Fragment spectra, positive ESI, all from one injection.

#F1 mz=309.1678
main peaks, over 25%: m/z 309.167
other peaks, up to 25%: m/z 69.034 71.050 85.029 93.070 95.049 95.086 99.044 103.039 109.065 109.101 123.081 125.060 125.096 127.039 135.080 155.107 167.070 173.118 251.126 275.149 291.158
Ion formula probably C15H26NaO5+. tR 120 s.
Fragment ions: m/z 69.034 C4H5O+ | m/z 71.050 C4H7O+ | m/z 85.029 C4H5O2+ | m/z 93.070 C7H9+ | m/z 95.049 C6H7O+ | m/z 95.086 C7H11+ | m/z 99.044 C5H7O2+ | m/z 103.039 C4H7O3+ | m/z 109.065 C7H9O+ | m/z 109.101 C8H13+ | m/z 123.081 C8H11O+ | m/z 125.060 C7H9O2+ | m/z 125.096 C8H13O+ | m/z 127.039 C6H7O3+ | m/z 135.080 C9H11O+ | m/z 155.107 C9H15O2+ | m/z 167.070 C9H11O3+ | m/z 173.118 C9H17O3+ | m/z 251.126 C12H20NaO4+ (C3H6O lost) | m/z 291.158 C15H24NaO4+ (H2O lost) | m/z 309.167 C15H26NaO5+ (precursor)

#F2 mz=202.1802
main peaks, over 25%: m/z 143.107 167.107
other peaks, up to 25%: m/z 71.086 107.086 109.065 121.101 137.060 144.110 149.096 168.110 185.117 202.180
Likely Hexanoylcholine, CCCCCC(=O)OCC[N+](C)(C)C (C11H24NO2, [M]+). Class: Organonitrogen compounds. tR 120 s.
Chance of each structure for C11H24NO2 [M]+: Hexanoylcholine, CCCCCC(=O)OCC[N+](C)(C)C (0.72) | other (0.28)
Fragment ions: m/z 107.086 C8H11+ (C3H13NO2 lost) | m/z 109.065 C7H9O+ (C4H15NO lost) | m/z 121.101 C9H13+ (C2H11NO2 lost) | m/z 143.107 C8H15O2+ (piece *CCOC(=O)CCCCC) | m/z 202.180 C11H24NO2+ (precursor)

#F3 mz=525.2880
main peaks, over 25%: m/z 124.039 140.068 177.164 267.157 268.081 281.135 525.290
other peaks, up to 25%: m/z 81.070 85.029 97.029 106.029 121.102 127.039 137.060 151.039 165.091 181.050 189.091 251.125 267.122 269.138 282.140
Ion formula probably C24H45O12+. A better scan would help confirm this. tR 121 s.

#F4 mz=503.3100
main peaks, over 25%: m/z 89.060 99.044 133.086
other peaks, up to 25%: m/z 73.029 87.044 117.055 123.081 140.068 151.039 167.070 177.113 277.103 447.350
Likely undecaethylene glycol, OCCOCCOCCOCCOCCOCCOCCOCCOCCOCCOCCO (C22H46O12, [M+H]+). Class: Organooxygen compounds. tR 121 s.
Chance of each structure for C22H46O12 [M+H]+: undecaethylene glycol, OCCOCCOCCOCCOCCOCCOCCOCCOCCOCCOCCO (0.87) | other (0.13)
Fragment ions: m/z 73.029 C3H5O2+ | m/z 87.044 C4H7O2+ | m/z 89.060 C4H9O2+ (piece *CCOCCO) | m/z 99.044 C5H7O2+ | m/z 117.055 C5H9O3+ | m/z 133.086 C6H13O3+ (piece *CCOCCOCCO) | m/z 177.113 C8H17O4+ (piece *CCOCCOCCOCCO)

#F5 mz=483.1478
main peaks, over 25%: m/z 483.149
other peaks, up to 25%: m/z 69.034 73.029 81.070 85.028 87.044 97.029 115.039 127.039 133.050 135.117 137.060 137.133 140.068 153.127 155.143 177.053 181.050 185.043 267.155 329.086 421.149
C20H28NaO12+; most likely C20H28O12 as [M+Na]+. No structure assigned. tR 122 s.
Chance of each structure for C20H28O12 [M+Na]+: COc1cc(CO)ccc1OC1OC(COC(=O)CC(C)(O)CC(=O)O)C(O)C(O)C1O (in silico) (0.08) | COc1ccc(OC2OC(COC(=O)CC(C)(O)CC(=O)O)C(O)C(O)C2O)cc1OC (0.05) | other (0.87)
Fragment ions: m/z 69.034 C4H5O+ | m/z 73.029 C3H5O2+ | m/z 81.070 C6H9+ | m/z 85.028 C4H5O2+ | m/z 87.044 C4H7O2+ | m/z 97.029 C5H5O2+ | m/z 115.039 C5H7O3+ | m/z 127.039 C6H7O3+ | m/z 133.050 C5H9O4+ | m/z 135.117 C10H15+ | m/z 137.060 C8H9O2+ | m/z 137.133 C10H17+ | m/z 153.127 C10H17O+ | m/z 155.143 C10H19O+ | m/z 177.053 C8H10NaO3+ | m/z 181.050 C9H9O4+ | m/z 185.043 C6H10NaO5+ | m/z 267.155 C13H24NaO4+ | m/z 421.149 C19H26NaO9+ (CH2O3 lost) | m/z 483.149 C20H28NaO12+ (precursor)

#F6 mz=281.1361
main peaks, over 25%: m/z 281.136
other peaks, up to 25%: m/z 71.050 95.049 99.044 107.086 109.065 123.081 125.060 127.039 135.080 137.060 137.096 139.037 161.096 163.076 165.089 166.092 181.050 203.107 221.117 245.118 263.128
C13H22NaO5+; most likely C13H22O5 as [M+Na]+. No structure assigned. tR 122 s.
Fragment ions: m/z 71.050 C4H7O+ | m/z 95.049 C6H7O+ | m/z 99.044 C5H7O2+ | m/z 107.086 C8H11+ | m/z 109.065 C7H9O+ | m/z 123.081 C8H11O+ | m/z 125.060 C7H9O2+ | m/z 127.039 C6H7O3+ | m/z 135.080 C9H11O+ | m/z 137.060 C8H9O2+ | m/z 137.096 C9H13O+ | m/z 139.037 C5H8NaO3+ | m/z 161.096 C11H13O+ | m/z 163.076 C10H11O2+ | m/z 165.089 C8H14NaO2+ | m/z 203.107 C13H15O2+ (H7NaO3 lost) | m/z 221.117 C13H17O3+ (H5NaO2 lost) | m/z 281.136 C13H22NaO5+ (precursor)

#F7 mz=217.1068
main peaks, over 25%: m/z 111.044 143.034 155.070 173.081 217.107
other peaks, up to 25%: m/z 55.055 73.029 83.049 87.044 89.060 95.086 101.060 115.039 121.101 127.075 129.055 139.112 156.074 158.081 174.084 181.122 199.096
Tentatively Lactone G (AA-DEG), O=C1CCCCC(=O)OCCOCCO1 (C10H16O5, [M+H]+). tR 122 s.
Chance of each structure for C10H16O5 [M+H]+: Lactone G (AA-DEG), O=C1CCCCC(=O)OCCOCCO1 (0.60) | other (0.40)
Fragment ions: m/z 55.055 C4H7+ | m/z 73.029 C3H5O2+ | m/z 83.049 C5H7O+ | m/z 87.044 C4H7O2+ | m/z 89.060 C4H9O2+ | m/z 95.086 C7H11+ | m/z 101.060 C5H9O2+ | m/z 111.044 C6H7O2+ | m/z 115.039 C5H7O3+ | m/z 121.101 C9H13+ (CH4O5 lost) | m/z 127.075 C7H11O2+ (C3H6O3 lost) | m/z 129.055 C6H9O3+ (C4H8O2 lost) | m/z 139.112 C9H15O+ (CH2O4 lost) | m/z 143.034 C6H7O4+ (C4H10O lost) | m/z 155.070 C8H11O3+ (C2H6O2 lost) | m/z 173.081 C8H13O4+ (C2H4O lost) | m/z 199.096 C10H15O4+ (H2O lost) | m/z 217.107 C10H17O5+ (precursor)

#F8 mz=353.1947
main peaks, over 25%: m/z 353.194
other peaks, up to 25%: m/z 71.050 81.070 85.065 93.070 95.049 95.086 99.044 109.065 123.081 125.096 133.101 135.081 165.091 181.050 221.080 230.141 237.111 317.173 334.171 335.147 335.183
Ion formula probably C17H30NaO6+. A better scan would help confirm this. tR 123 s.
Fragment ions: m/z 71.050 C4H7O+ | m/z 81.070 C6H9+ | m/z 85.065 C5H9O+ | m/z 93.070 C7H9+ | m/z 95.049 C6H7O+ | m/z 95.086 C7H11+ | m/z 99.044 C5H7O2+ | m/z 109.065 C7H9O+ | m/z 123.081 C8H11O+ | m/z 125.096 C8H13O+ | m/z 133.101 C10H13+ | m/z 135.081 C9H11O+ | m/z 165.091 C10H13O2+ | m/z 181.050 C9H9O4+ | m/z 221.080 C10H14NaO4+ | m/z 237.111 C11H18NaO4+ | m/z 335.183 C17H28NaO5+ (H2O lost) | m/z 353.194 C17H30NaO6+ (precursor)

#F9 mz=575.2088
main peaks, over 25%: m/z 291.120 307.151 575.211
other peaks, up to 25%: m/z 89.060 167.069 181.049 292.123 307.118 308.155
[M+Na]+ of C27H36O12; a weak lead is Lyoniside, COc1cc(C2c3c(cc(OC)c(O)c3OC)CC(CO)C2COC2OCC(O)C(O)C2O)cc(OC)c1O or something close to it. tR 123 s.
Chance of each structure for C27H36O12 [M+Na]+: Lyoniside, COc1cc(C2c3c(cc(OC)c(O)c3OC)CC(CO)C2COC2OCC(O)C(O)C2O)cc(OC)c1O (0.18) | COc1cc(C2c3c(cc(OC)c(OC4OCC(O)C(O)C4O)c3OC)CC(CO)C2CO)cc(OC)c1O (0.05) | other (0.77)
Fragment ions: m/z 89.060 C4H9O2+ | m/z 181.049 C9H9O4+ | m/z 291.120 C14H20NaO5+ | m/z 307.118 C16H19O6+ | m/z 307.151 C15H24NaO5+ | m/z 575.211 C27H36NaO12+ (precursor)

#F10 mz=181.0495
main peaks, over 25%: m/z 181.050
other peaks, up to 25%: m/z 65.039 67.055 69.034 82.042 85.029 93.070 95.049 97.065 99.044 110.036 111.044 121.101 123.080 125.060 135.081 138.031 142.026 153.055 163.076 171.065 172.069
Ion formula C9H9O4+; adduct and structure open. Possibly formed in the source. tR 124 s.
Fragment ions: m/z 65.039 C5H5+ | m/z 67.055 C5H7+ | m/z 69.034 C4H5O+ | m/z 85.029 C4H5O2+ (C5H4O2 lost) | m/z 93.070 C7H9+ (C2O4 lost) | m/z 95.049 C6H7O+ (C3H2O3 lost) | m/z 97.065 C6H9O+ (C3O3 lost) | m/z 99.044 C5H7O2+ (C4H2O2 lost) | m/z 110.036 C6H6O2+• | m/z 111.044 C6H7O2+ (C3H2O2 lost) | m/z 125.060 C7H9O2+ (C2O2 lost) | m/z 138.031 C7H6O3+• | m/z 142.026 C6H6O4+• | m/z 153.055 C8H9O3+ (CO lost) | m/z 181.050 C9H9O4+ (precursor)

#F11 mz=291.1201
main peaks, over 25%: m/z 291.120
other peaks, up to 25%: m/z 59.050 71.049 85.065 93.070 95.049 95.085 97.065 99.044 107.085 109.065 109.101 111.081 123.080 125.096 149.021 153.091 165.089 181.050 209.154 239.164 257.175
Ion formula probably C14H20NaO5+. Possibly formed in the source. tR 124 s.
Fragment ions: m/z 59.050 C3H7O+ | m/z 71.049 C4H7O+ | m/z 85.065 C5H9O+ | m/z 93.070 C7H9+ | m/z 95.049 C6H7O+ | m/z 95.085 C7H11+ | m/z 97.065 C6H9O+ | m/z 99.044 C5H7O2+ | m/z 107.085 C8H11+ | m/z 109.065 C7H9O+ | m/z 109.101 C8H13+ | m/z 111.081 C7H11O+ | m/z 123.080 C8H11O+ | m/z 125.096 C8H13O+ | m/z 149.021 C6H6NaO3+ | m/z 153.091 C9H13O2+ | m/z 165.089 C8H14NaO2+ | m/z 181.050 C9H9O4+ | m/z 291.120 C14H20NaO5+ (precursor)

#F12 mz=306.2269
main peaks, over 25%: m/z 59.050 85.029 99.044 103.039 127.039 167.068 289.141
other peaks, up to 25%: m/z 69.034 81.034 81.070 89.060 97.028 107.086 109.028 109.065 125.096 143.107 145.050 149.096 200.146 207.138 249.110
Ion formula probably C15H32NO5+. A better scan would help confirm this. tR 125 s.
Fragment ions: m/z 59.050 C3H7O+ | m/z 69.034 C4H5O+ | m/z 81.034 C5H5O+ | m/z 81.070 C6H9+ | m/z 85.029 C4H5O2+ | m/z 89.060 C4H9O2+ | m/z 97.028 C5H5O2+ | m/z 99.044 C5H7O2+ | m/z 103.039 C4H7O3+ | m/z 107.086 C8H11+ | m/z 109.028 C6H5O2+ | m/z 109.065 C7H9O+ | m/z 125.096 C8H13O+ | m/z 127.039 C6H7O3+ | m/z 143.107 C8H15O2+ | m/z 145.050 C6H9O4+ | m/z 149.096 C10H13O+ | m/z 207.138 C13H19O2+ (C2H13NO3 lost)

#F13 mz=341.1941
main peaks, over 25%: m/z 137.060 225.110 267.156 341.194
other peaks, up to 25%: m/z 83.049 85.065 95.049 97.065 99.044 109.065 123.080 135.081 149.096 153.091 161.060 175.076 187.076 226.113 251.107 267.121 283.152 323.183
Ion formula probably C18H29O6+. A better scan would help confirm this. tR 126 s.

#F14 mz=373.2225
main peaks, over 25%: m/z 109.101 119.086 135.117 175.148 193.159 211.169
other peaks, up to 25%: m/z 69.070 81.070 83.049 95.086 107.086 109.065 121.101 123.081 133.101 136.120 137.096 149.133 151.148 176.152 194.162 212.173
C19H33O7+; most likely C19H32O7 as [M+H]+. No structure assigned. Class: Fatty Acyls. tR 127 s.
Chance of each structure for C19H32O7 [M+H]+: CC1=CC(=O)CC(C)(C)C1CCC(C)OC1OC(CO)C(O)C(O)C1O (0.12) | other (0.88)
Fragment ions: m/z 69.070 C5H9+ | m/z 81.070 C6H9+ | m/z 83.049 C5H7O+ | m/z 95.086 C7H11+ | m/z 107.086 C8H11+ | m/z 109.065 C7H9O+ | m/z 109.101 C8H13+ | m/z 119.086 C9H11+ | m/z 121.101 C9H13+ | m/z 123.081 C8H11O+ | m/z 133.101 C10H13+ | m/z 135.117 C10H15+ | m/z 137.096 C9H13O+ | m/z 149.133 C11H17+ | m/z 151.148 C11H19+ | m/z 175.148 C13H19+ | m/z 193.159 C13H21O+ | m/z 211.169 C13H23O2+

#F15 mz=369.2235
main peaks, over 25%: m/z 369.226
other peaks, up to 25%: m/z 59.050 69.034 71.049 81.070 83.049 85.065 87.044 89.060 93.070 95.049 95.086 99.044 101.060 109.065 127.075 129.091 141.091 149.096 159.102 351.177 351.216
C18H34NaO6+; most likely C18H34O6 as [M+Na]+. No structure assigned. A better scan would help confirm this. tR 128 s.
Chance of each structure for C18H34O6 [M+Na]+: Phloionic acid, O=C(O)CCCCCCCC(O)C(O)CCCCCCCC(=O)O (0.10) | other (0.90)
Fragment ions: m/z 59.050 C3H7O+ | m/z 69.034 C4H5O+ | m/z 71.049 C4H7O+ | m/z 81.070 C6H9+ | m/z 83.049 C5H7O+ | m/z 85.065 C5H9O+ | m/z 87.044 C4H7O2+ | m/z 89.060 C4H9O2+ | m/z 93.070 C7H9+ | m/z 95.049 C6H7O+ | m/z 95.086 C7H11+ | m/z 99.044 C5H7O2+ | m/z 101.060 C5H9O2+ | m/z 109.065 C7H9O+ | m/z 127.075 C7H11O2+ | m/z 129.091 C7H13O2+ | m/z 141.091 C8H13O2+ | m/z 149.096 C10H13O+ | m/z 159.102 C8H15O3+ | m/z 351.216 C18H32NaO5+ (H2O lost) | m/z 369.226 C18H34NaO6+ (precursor)

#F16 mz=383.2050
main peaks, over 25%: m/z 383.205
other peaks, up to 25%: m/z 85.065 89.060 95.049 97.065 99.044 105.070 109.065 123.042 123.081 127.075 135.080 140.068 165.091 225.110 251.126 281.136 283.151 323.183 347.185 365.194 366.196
Ion formula probably C18H32NaO7+. tR 129 s.
Fragment ions: m/z 85.065 C5H9O+ | m/z 89.060 C4H9O2+ | m/z 95.049 C6H7O+ | m/z 97.065 C6H9O+ | m/z 99.044 C5H7O2+ | m/z 105.070 C8H9+ | m/z 109.065 C7H9O+ | m/z 123.042 C5H8NaO2+ | m/z 123.081 C8H11O+ | m/z 127.075 C7H11O2+ | m/z 135.080 C9H11O+ | m/z 165.091 C10H13O2+ | m/z 225.110 C10H18NaO4+ | m/z 251.126 C12H20NaO4+ | m/z 281.136 C13H22NaO5+ | m/z 283.151 C13H24NaO5+ | m/z 323.183 C16H28NaO5+ (C2H4O2 lost) | m/z 365.194 C18H30NaO6+ (H2O lost) | m/z 383.205 C18H32NaO7+ (precursor)

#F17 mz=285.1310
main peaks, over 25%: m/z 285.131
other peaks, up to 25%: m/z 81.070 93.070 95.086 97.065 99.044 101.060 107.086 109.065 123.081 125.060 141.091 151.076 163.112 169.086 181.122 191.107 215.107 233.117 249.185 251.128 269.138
Ion formula C12H22NaO6+; adduct and structure open. Another ion of the same compound would help confirm this. tR 129 s.
Fragment ions: m/z 81.070 C6H9+ | m/z 93.070 C7H9+ | m/z 95.086 C7H11+ | m/z 97.065 C6H9O+ | m/z 99.044 C5H7O2+ | m/z 101.060 C5H9O2+ | m/z 107.086 C8H11+ | m/z 109.065 C7H9O+ | m/z 123.081 C8H11O+ | m/z 125.060 C7H9O2+ | m/z 141.091 C8H13O2+ | m/z 151.076 C9H11O2+ | m/z 163.112 C11H15O+ | m/z 169.086 C9H13O3+ | m/z 181.122 C11H17O2+ | m/z 191.107 C12H15O2+ (H7NaO4 lost) | m/z 285.131 C12H22NaO6+ (precursor)

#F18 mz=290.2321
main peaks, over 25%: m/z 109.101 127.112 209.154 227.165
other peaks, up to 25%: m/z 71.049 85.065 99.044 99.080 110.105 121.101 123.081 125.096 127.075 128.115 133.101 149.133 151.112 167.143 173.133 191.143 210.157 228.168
C15H32NO4+; most likely C15H28O4 as [M+NH4]+. No structure assigned. tR 129 s.
Fragment ions: m/z 71.049 C4H7O+ | m/z 85.065 C5H9O+ | m/z 99.044 C5H7O2+ | m/z 109.101 C8H13+ | m/z 123.081 C8H11O+ | m/z 125.096 C8H13O+ | m/z 127.075 C7H11O2+ | m/z 127.112 C8H15O+ | m/z 133.101 C10H13+ | m/z 149.133 C11H17+ | m/z 151.112 C10H15O+ | m/z 173.133 C13H17+ | m/z 191.143 C13H19O+ (C2H13NO3 lost) | m/z 209.154 C13H21O2+ (C2H11NO2 lost) | m/z 227.165 C13H23O3+ (C2H9NO lost)

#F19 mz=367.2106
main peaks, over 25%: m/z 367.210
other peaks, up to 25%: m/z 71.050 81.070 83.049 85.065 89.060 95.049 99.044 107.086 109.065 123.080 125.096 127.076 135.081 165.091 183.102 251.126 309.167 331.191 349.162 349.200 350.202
C18H32NaO6+; most likely C18H32O6 as [M+Na]+. No structure assigned. tR 130 s.
Fragment ions: m/z 71.050 C4H7O+ | m/z 81.070 C6H9+ | m/z 83.049 C5H7O+ | m/z 85.065 C5H9O+ | m/z 89.060 C4H9O2+ | m/z 95.049 C6H7O+ | m/z 99.044 C5H7O2+ | m/z 107.086 C8H11+ | m/z 109.065 C7H9O+ | m/z 123.080 C8H11O+ | m/z 125.096 C8H13O+ | m/z 127.076 C7H11O2+ | m/z 135.081 C9H11O+ | m/z 165.091 C10H13O2+ | m/z 183.102 C10H15O3+ | m/z 251.126 C12H20NaO4+ | m/z 309.167 C15H26NaO5+ (C3H6O lost) | m/z 349.200 C18H30NaO5+ (H2O lost) | m/z 367.210 C18H32NaO6+ (precursor)

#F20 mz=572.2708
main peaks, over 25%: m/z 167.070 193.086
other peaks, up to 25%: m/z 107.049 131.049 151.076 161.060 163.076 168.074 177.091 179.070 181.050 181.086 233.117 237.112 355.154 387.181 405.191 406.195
[M+NH4]+ of C27H38O12; a weak lead is Ssioriside, COc1cc(CC(CO)C(COC2OCC(O)C(O)C2O)Cc2cc(OC)c(O)c(OC)c2)cc(OC)c1O or something close to it. Class: Lignan glycosides. tR 130 s.
Chance of each structure for C27H38O12 [M+NH4]+: Ssioriside, COc1cc(CC(CO)C(COC2OCC(O)C(O)C2O)Cc2cc(OC)c(O)c(OC)c2)cc(OC)c1O (0.69) | other (0.31)
Fragment ions: m/z 131.049 C9H7O+ | m/z 161.060 C10H9O2+ | m/z 163.076 C10H11O2+ | m/z 167.070 C9H11O3+ | m/z 179.070 C10H11O3+ | m/z 181.086 C10H13O3+ | m/z 193.086 C11H13O3+ | m/z 233.117 C14H17O3+ | m/z 405.191 C22H29O7+

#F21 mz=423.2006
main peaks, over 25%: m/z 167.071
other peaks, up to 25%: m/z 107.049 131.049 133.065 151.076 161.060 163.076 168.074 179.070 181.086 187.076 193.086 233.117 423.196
Tentatively 5,5'-Dimethoxysecoisolariciresinol, COc1cc(CC(CO)C(CO)Cc2cc(OC)c(O)c(OC)c2)cc(OC)c1O (C22H30O8, [M+H]+). Class: Dibenzylbutane lignans. tR 130 s.
Chance of each structure for C22H30O8 [M+H]+: 5,5'-Dimethoxysecoisolariciresinol, COc1cc(CC(CO)C(CO)Cc2cc(OC)c(O)c(OC)c2)cc(OC)c1O (0.56) | COc1cc(CC(O)C(O)CC(O)CCc2cc(OC)c(O)c(OC)c2)ccc1O (0.04) | other (0.40)
Fragment ions: m/z 107.049 C7H7O+ | m/z 131.049 C9H7O+ | m/z 133.065 C9H9O+ | m/z 161.060 C10H9O2+ | m/z 163.076 C10H11O2+ | m/z 167.071 C9H11O3+ | m/z 181.086 C10H13O3+ | m/z 193.086 C11H13O3+

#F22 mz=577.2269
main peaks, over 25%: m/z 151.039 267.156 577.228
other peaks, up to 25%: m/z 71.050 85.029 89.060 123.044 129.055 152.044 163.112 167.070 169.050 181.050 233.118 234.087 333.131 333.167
C27H38NaO12+; most likely C27H38O12 as [M+Na]+. No structure assigned. A better scan would help confirm this. tR 130 s.
Chance of each structure for C27H38O12 [M+Na]+: Ssioriside, COc1cc(CC(CO)C(COC2OCC(O)C(O)C2O)Cc2cc(OC)c(O)c(OC)c2)cc(OC)c1O (0.34) | other (0.66)
Fragment ions: m/z 85.029 C4H5O2+ | m/z 89.060 C4H9O2+ | m/z 123.044 C7H7O2+ | m/z 129.055 C6H9O3+ | m/z 151.039 C8H7O3+ | m/z 163.112 C11H15O+ | m/z 169.050 C8H9O4+ | m/z 267.156 C13H24NaO4+ | m/z 333.131 C16H22NaO6+ | m/z 577.228 C27H38NaO12+ (precursor)

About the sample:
Organism or sample type: Homo sapiens
Instrument: Q Exactive
Method: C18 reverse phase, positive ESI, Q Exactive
Material: oral cavity swab
Extract: ethanol-water (9:1)
Time: day 5
